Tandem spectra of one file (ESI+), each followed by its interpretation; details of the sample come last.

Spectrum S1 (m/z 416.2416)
"58.0653","100.0" [C3H8N+] "81.0698","49.7" [C6H9+] "97.0647","37.0" [C6H9O+] "102.0549","36.8" [C4H8NO2+] "105.0697","32.7" [C8H9+] "119.0853","47.7" [C9H11+] "120.0653","51.4" [C4H10NO3+] "134.0961","47.5" [C9H12N+] "143.0813","33.0" "159.1167","76.4" [C12H15+] "161.1323","47.1" [C12H17+] "173.1324","45.1" [C13H17+] "188.0551","47.8" [C7H10NO5+] "199.1468","36.0" "200.0914","76.6" [C9H14NO4+] "229.1947","77.0" [C17H25+] "271.2052","58.1" [C19H27O+] "272.2085","47.6" "273.2130","54.8" "274.1848","36.1" "275.1883","40.9" [C17H25NO2+•] "297.1849","32.6" [C20H25O2+] "312.1697","43.8" "335.1888","65.5" "358.2062","35.3" "398.2286","40.9" "398.2674","66.4" "416.2379","78.5" [precursor].
Likely formula C24H33NO5 ([M+H]+, ion C24H34NO5+). RT = 6.6 min

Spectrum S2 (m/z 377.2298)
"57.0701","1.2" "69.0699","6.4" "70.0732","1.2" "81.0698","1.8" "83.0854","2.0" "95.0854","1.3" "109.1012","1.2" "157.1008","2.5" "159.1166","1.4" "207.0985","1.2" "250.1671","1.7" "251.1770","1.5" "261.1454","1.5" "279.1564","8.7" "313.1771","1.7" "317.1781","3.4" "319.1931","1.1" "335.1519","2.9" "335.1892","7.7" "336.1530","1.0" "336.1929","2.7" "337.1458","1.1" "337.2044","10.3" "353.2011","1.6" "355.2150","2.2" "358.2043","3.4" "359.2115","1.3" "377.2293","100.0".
Ion formula probably C20H34NaO5+. A better scan would help confirm this. RT = 6.6 min

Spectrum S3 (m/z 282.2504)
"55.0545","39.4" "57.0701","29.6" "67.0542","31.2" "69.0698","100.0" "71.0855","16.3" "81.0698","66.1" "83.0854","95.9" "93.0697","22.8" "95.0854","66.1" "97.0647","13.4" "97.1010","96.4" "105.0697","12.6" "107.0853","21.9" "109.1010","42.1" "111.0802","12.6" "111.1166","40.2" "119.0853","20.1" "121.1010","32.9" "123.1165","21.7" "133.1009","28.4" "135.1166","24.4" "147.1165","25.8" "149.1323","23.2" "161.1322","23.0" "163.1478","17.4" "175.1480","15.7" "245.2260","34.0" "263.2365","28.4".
The ion is C18H33O2+. The selected precursor is its M+1 isotope peak. RT = 6.6 min

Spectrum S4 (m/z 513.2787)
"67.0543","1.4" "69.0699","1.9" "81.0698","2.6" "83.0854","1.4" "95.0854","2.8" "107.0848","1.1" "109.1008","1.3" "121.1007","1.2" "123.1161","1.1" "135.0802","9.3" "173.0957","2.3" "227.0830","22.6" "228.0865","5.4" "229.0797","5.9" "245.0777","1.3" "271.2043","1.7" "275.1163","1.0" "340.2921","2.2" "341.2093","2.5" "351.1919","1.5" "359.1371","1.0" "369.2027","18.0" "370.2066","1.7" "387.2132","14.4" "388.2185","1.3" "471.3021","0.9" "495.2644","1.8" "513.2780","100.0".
Low-mass fragments fit 135.0802 C9H11O+, 109.1008 C8H13+, 95.0854 C7H11+, 83.0854 C6H11+, 81.0698 C6H9+, 69.0699 C5H9+, 67.0543 C5H7+. RT = 6.6 min

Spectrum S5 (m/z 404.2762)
"81.0697","4.8" [C6H9+] "95.0490","6.3" [C6H7O+] "95.0854","4.5" [C7H11+] "109.1010","20.0" [C8H13+] "123.0439","6.3" [C7H7O2+] "145.1008","4.2" [C11H13+] "147.1165","4.2" [C11H15+] "155.0700","5.0" [C8H11O3+] "189.1636","4.0" [C14H21+] "343.2241","8.4" [C20H32NaO3+ (loss of C2H7NO)] "344.2557","100.0" [C20H35NNaO2+ (loss of C2H4O2)] "345.2592","14.1" "404.2717","5.8" [precursor].
Ion formula probably C22H39NNaO4+. RT = 6.6 min

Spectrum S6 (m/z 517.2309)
"57.0701","1.4" [C4H9+] "67.0542","1.8" [C5H7+] "69.0699","1.4" [C5H9+] "81.0698","3.7" [C6H9+] "83.0853","1.2" [C6H11+] "89.0596","1.6" "93.0696","1.1" [C7H9+] "95.0854","3.8" [C7H11+] "107.0853","1.3" [C8H11+] "109.1012","2.3" [C8H13+] "119.0853","1.3" [C9H11+] "121.1011","1.1" "123.1166","1.5" [C9H15+] "133.1009","1.4" [C10H13+] "161.1322","1.0" [C12H17+] "245.2263","2.7" [C18H29+] "263.2369","3.1" [C18H31O+] "337.2750","2.1" "377.2076","4.4" "481.2552","25.1" [C27H38NaO6+ (loss of HCl)] "482.2573","3.3" "517.2322","100.0" [precursor].
Likely formula C27H39ClO6 ([M+Na]+, ion C27H39ClNaO6+). A better scan would help confirm this. RT = 6.7 min

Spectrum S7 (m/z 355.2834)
"67.0543","5.6" [C5H7+] "81.0698","10.0" [C6H9+] "95.0854","10.3" [C7H11+] "107.0854","9.3" [C8H11+] "109.1011","14.0" [C8H13+] "121.1010","16.1" "123.1166","5.0" [C9H15+] "133.1010","8.3" [C10H13+] "135.1167","5.0" [C10H15+] "145.1010","6.1" [C11H13+] "147.1166","12.4" [C11H15+] "157.1009","21.5" [C12H13+] "159.1166","11.1" [C12H15+] "171.1165","5.9" [C13H15+] "175.1115","7.5" [C12H15O+] "197.1324","4.2" "245.2260","6.1" [C18H29+] "253.1947","60.8" [C19H25+] "254.1982","7.8" "263.2366","7.9" [C18H31O+ (loss of C3H8O3)] "271.2052","100.0" [C19H27O+ (loss of C2H12O3)] "272.2085","12.3" "315.1925","6.6".
Likely formula C21H38O4 ([M+H]+, ion C21H39O4+). RT = 6.7 min

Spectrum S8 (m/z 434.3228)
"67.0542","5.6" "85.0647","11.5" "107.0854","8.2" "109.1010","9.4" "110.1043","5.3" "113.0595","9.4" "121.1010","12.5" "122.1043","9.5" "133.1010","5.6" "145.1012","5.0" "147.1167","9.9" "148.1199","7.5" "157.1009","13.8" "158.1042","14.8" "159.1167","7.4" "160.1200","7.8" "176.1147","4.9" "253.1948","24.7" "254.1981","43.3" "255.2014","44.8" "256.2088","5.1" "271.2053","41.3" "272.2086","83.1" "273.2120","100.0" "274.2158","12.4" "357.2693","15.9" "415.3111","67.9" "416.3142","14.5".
Low-mass fragments fit 159.1167 C12H15+, 157.1009 C12H13+, 147.1167 C11H15+, 145.1012 C11H13+, 133.1010 C10H13+, 113.0595 C6H9O2+, 109.1010 C8H13+, 107.0854 C8H11+, 85.0647 C5H9O+, 67.0542 C5H7+. RT = 6.7 min

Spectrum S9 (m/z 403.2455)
"67.0542","14.7" [C5H7+] "69.0699","14.9" [C5H9+] "81.0698","24.1" [C6H9+] "83.0854","14.2" [C6H11+] "91.0540","10.9" [C7H7+] "93.0698","12.0" [C7H9+] "95.0490","22.7" [C6H7O+] "95.0854","20.2" [C7H11+] "105.0697","15.8" [C8H9+] "107.0854","19.0" [C8H11+] "109.1011","74.5" [C8H13+] "119.0853","16.9" [C9H11+] "123.0438","22.1" [C7H7O2+] "133.1009","14.9" [C10H13+] "145.1010","21.7" [C11H13+] "147.1168","18.6" [C11H15+] "155.0699","14.9" [C8H11O3+] "159.1166","11.3" [C12H15+] "187.1481","13.6" [C14H19+] "189.1634","14.0" [C14H21+] "201.1636","19.7" [C15H21+] "202.1671","20.7" "235.1319","11.0" [C14H19O3+] "293.1887","10.7" [C21H25O+] "311.2002","10.5" [C21H27O2+ (loss of C3H8O3)] "342.2394","36.5" "343.2244","39.4" "344.2560","100.0".
Likely formula C24H34O5 ([M+H]+, ion C24H35O5+). Class: Prenol lipids. RT = 6.7 min

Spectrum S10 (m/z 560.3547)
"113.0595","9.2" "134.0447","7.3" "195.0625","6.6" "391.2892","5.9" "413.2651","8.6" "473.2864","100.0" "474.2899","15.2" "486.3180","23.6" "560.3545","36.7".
Ion formula probably C32H50NO7+. A better scan would help confirm this. RT = 6.7 min

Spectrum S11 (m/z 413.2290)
"81.0697","4.1" [C6H9+] "85.0646","6.3" [C5H9O+] "95.0853","4.0" [C7H11+] "107.0853","8.9" [C8H11+] "109.1010","9.1" [C8H13+] "113.0595","5.9" [C6H9O2+] "121.1010","13.7" "133.1009","7.0" [C10H13+] "145.1009","7.1" [C11H13+] "147.1165","12.1" [C11H15+] "157.1009","21.0" [C12H13+] "159.1165","12.2" [C12H15+] "163.0362","7.7" [C7H8NaO3+] "171.1165","6.6" [C13H15+] "175.1115","7.4" [C12H15O+] "182.1172","5.1" "197.1321","5.6" [C15H17+] "211.1477","4.3" [C16H19+] "214.1069","7.8" "253.1946","66.3" [C19H25+] "254.1982","6.0" "271.2052","100.0" [C19H27O+] "272.2086","9.1" "273.1820","35.2" [C16H26NaO2+] "312.2890","5.3" "355.2621","7.3" "413.2285","61.8" [precursor].
Likely formula C23H34O5 ([M+Na]+, ion C23H34NaO5+). RT = 6.7 min

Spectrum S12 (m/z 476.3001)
"135.0802","22.5" [C9H11O+] "173.0957","11.1" [C12H13O+] "191.1062","100.0" [C12H15O2+] "192.1096","7.3" "309.2053","6.8" [C18H29O4+] "323.1634","4.0".
Likely CCCCOCCOCC(O)COc1ccc(C(C)(C)c2ccc(OCC3CO3)cc2)cc1 (C27H38O6, [M+NH4]+). Class: Benzene and substituted derivatives. RT = 6.7 min.
Chance of each structure for C27H38O6 [M+NH4]+: 0.78 CCCCOCCOCC(O)COc1ccc(C(C)(C)c2ccc(OCC3CO3)cc2)cc1; 0.22 not listed

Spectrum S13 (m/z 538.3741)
"58.0653","7.5" [C3H8N+] "144.1017","16.5" [C7H14NO2+] "162.1120","5.6" [C7H16NO3+] "236.1488","34.4" [C10H22NO5+] "260.1489","40.2" [C12H22NO5+] "278.1592","98.9" [C12H24NO6+] "279.1627","6.2" "478.3506","4.8" [C28H48NO5+ (loss of C2H4O2)] "496.3617","4.1" [C28H50NO6+ (loss of C2H2O)] "497.2844","5.0" "538.3739","100.0" [precursor].
Ion formula probably C30H52NO7+. RT = 6.7 min

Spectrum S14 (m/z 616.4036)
"67.0543","4.4" [C5H7+] "69.0698","4.4" [C5H9+] "81.0698","9.1" [C6H9+] "82.0651","8.3" [C5H8N+] "83.0854","7.2" [C6H11+] "85.0283","4.3" [C4H5O2+] "93.0697","5.2" [C7H9+] "94.0650","13.3" [C6H8N+] "95.0853","8.0" [C7H11+] "98.0964","4.2" [C6H12N+] "108.0806","4.0" [C7H10N+] "109.1011","4.6" [C8H13+] "120.0807","7.4" [C8H10N+] "126.0912","19.7" [C7H12NO+] "138.0912","100.0" [C8H12NO+] "139.0945","4.3" "156.1017","18.6" [C8H14NO2+] "263.2365","4.9" [C18H31O+] "280.2634","10.1" [C18H34NO+] "372.3257","8.6" [C25H42NO+] "388.3201","20.2" [C25H42NO2+] "400.3202","9.9" "418.3304","16.1" [C26H44NO3+] "436.3413","40.8" [C26H46NO4+] "437.3445","6.1".
Likely formula C32H57NO10 ([M+H]+, ion C32H58NO10+). RT = 6.7 min

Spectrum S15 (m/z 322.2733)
"62.0602","100.0" [C2H8NO+] "67.0543","7.0" [C5H7+] "81.0698","10.5" [C6H9+] "93.0698","5.7" [C7H9+] "95.0854","10.1" [C7H11+] "107.0854","4.8" [C8H11+] "109.1011","6.0" [C8H13+] "121.1010","5.6" "322.2745","11.4" [precursor].
A weak lead: NAE 18:3, C20H35NO2, [M+H]+. RT = 6.7 min

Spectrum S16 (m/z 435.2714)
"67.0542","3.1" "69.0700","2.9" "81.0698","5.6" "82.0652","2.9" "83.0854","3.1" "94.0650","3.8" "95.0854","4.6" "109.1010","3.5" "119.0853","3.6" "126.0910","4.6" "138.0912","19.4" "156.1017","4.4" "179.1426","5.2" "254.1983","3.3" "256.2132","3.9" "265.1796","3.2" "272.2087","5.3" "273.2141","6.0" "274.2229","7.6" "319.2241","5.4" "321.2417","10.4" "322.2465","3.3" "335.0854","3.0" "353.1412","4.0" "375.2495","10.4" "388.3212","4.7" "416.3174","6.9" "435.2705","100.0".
The ion is C23H40NaO6+. A better scan would help confirm this. RT = 6.7 min

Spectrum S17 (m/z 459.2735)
"135.0802","30.4" [C9H11O+] "173.0958","15.0" [C12H13O+] "191.1063","100.0" [C12H15O2+] "192.1096","8.3" "235.1323","4.3" [C14H19O3+].
Likely CCCCOCCOCC(O)COc1ccc(C(C)(C)c2ccc(OCC3CO3)cc2)cc1 (C27H38O6, [M+H]+). Class: Benzene and substituted derivatives. RT = 6.7 min.
Chance of each structure for C27H38O6 [M+H]+: 0.71 CCCCOCCOCC(O)COc1ccc(C(C)(C)c2ccc(OCC3CO3)cc2)cc1; 0.29 not listed

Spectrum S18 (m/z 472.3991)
"60.0446","95.2" [C2H6NO+] "67.0542","4.5" [C5H7+] "69.0699","8.4" [C5H9+] "74.0600","4.2" [C3H8NO+] "81.0697","8.1" [C6H9+] "83.0854","4.7" [C6H11+] "95.0854","7.4" [C7H11+] "109.1011","5.7" [C8H13+] "121.1011","4.0" "150.0547","4.7" [C8H8NO2+] "198.1485","13.3" [C11H20NO2+] "216.1591","78.7" [C11H22NO3+] "217.1621","5.1" "252.2685","4.2" [C17H34N+] "264.2681","4.2" [C18H34N+] "270.2790","6.3" [C17H36NO+] "282.2786","40.1" [C18H36NO+] "300.2891","48.6" [C18H38NO2+] "301.2924","5.8" "431.3077","4.6" "454.3882","7.0" [C27H52NO4+ (loss of H2O)] "472.3991","100.0" [precursor].
A weak lead: Cer 27:1;O4, C27H53NO5, [M+H]+. RT = 6.7 min

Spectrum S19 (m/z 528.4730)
"69.0698","12.2" [C5H9+] "72.0807","3.4" [C4H10N+] "83.0854","4.5" [C6H11+] "134.0445","4.6" [C4H8NO4+] "157.1009","4.3" [C12H13+] "159.1164","3.4" [C12H15+] "168.1380","4.4" [C10H18NO+] "186.1485","83.3" [C10H20NO2+] "187.1518","4.8" "200.1642","14.0" [C11H22NO2+] "326.3046","6.9" [C20H40NO2+] "377.3193","8.6" "395.3292","3.6" "528.4725","100.0" [precursor].
Ion formula probably C30H62N3O4+. RT = 6.7 min

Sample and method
Source: Alternaria
Instrument: Q Exactive
Study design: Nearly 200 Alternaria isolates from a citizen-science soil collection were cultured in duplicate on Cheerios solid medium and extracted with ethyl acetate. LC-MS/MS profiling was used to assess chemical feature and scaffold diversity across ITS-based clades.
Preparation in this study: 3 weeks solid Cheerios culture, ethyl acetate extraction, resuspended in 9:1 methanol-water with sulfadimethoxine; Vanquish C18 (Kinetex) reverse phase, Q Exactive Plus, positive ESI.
Time: 3 weeks
Extract: ethyl acetate
Method: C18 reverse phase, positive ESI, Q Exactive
Material: fungal culture extract
Study: Chemical and Genetic Fungal Diversity
Accession: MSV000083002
